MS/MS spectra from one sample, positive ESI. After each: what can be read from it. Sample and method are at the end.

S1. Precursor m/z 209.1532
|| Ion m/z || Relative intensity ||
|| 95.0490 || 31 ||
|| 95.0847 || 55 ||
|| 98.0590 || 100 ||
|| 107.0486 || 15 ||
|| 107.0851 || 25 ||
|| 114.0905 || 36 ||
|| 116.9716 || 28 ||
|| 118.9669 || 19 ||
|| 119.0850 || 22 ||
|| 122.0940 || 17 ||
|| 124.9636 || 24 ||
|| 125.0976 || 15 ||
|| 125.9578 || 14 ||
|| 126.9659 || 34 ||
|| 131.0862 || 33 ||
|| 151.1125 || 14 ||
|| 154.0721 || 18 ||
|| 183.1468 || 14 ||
Best ion formula, uncertain: C13H21O2+. A better scan would help confirm this. Much of the strong signal is not assigned to this ion. Retention 13.4 min.

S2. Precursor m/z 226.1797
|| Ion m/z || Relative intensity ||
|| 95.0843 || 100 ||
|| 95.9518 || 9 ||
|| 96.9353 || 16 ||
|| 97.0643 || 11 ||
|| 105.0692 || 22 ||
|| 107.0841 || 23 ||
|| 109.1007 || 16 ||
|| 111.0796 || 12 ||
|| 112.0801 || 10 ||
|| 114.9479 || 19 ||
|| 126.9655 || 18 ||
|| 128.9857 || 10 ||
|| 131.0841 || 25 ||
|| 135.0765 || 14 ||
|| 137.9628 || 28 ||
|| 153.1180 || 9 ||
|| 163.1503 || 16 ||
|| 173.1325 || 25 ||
Best ion formula, uncertain: C13H24NO2+. Retention 13.4 min.
Annotated peaks: 95.0843: C7H11+; 97.0643: C6H9O+; 105.0692: C8H9+; 107.0841: C8H11+; 109.1007: C8H13+; 111.0796: C7H11O+; 131.0841: C10H11+; 173.1325: C13H17+

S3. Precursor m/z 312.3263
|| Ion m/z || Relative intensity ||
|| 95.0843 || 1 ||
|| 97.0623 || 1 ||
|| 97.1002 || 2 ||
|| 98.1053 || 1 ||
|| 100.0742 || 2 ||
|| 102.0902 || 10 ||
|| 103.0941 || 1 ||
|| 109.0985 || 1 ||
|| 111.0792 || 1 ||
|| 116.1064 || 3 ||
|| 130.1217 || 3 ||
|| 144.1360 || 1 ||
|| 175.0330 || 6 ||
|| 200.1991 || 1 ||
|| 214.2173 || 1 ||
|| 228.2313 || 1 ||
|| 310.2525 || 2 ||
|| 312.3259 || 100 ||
Likely formula C20H41NO ([M+H]+, ion C20H42NO+). Class: Fatty Acyls. Retention 14.5 min.
Annotated peaks: 95.0843: C7H11+; 97.0623: C6H9O+; 97.1002: C7H13+; 100.0742: C5H10NO+; 102.0902: C5H12NO+; 109.0985: C8H13+; 111.0792: C7H11O+; 116.1064: C6H14NO+; 130.1217: C7H16NO+; 144.1360: C8H18NO+; 200.1991: C12H26NO+; 214.2173: C13H28NO+; 228.2313: C14H30NO+; 312.3259: C20H42NO+ (precursor)

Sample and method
Sample origin: Photorhabdus or Xenorhabdus
MS platform: impact
Preparation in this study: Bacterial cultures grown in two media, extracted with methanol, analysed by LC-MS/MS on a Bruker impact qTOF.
Extract: methanol
Method: Bruker impact qTOF LC-MS/MS
Material: bacterial culture extract
Title: PhotoXeno Thai screen
